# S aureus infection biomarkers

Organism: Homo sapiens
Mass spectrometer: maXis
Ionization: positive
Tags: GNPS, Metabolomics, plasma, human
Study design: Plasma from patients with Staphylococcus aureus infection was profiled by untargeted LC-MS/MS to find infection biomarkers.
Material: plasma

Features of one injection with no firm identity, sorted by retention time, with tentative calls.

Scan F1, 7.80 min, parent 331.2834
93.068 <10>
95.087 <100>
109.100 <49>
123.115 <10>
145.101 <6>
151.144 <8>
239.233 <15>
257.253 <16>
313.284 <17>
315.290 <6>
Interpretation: The ion is C19H39O4+. A better scan would help confirm this.

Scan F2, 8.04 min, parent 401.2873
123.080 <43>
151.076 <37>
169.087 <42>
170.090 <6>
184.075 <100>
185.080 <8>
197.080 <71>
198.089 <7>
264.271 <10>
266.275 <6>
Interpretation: Low-mass fragments fit 151.076 C9H11O2+. No formula scored well. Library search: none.

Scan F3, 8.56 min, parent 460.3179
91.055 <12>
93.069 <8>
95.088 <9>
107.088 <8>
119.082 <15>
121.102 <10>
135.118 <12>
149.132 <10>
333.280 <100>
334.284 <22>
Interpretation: Low-mass fragments fit 149.132 C11H17+, 121.102 C9H13+, 93.069 C7H9+. No formula scored well. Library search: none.

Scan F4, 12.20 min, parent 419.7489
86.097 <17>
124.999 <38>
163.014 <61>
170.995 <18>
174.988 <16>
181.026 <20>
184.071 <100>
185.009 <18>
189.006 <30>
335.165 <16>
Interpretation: Low-mass fragments fit 86.097 C5H12N+. No formula scored well. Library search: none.
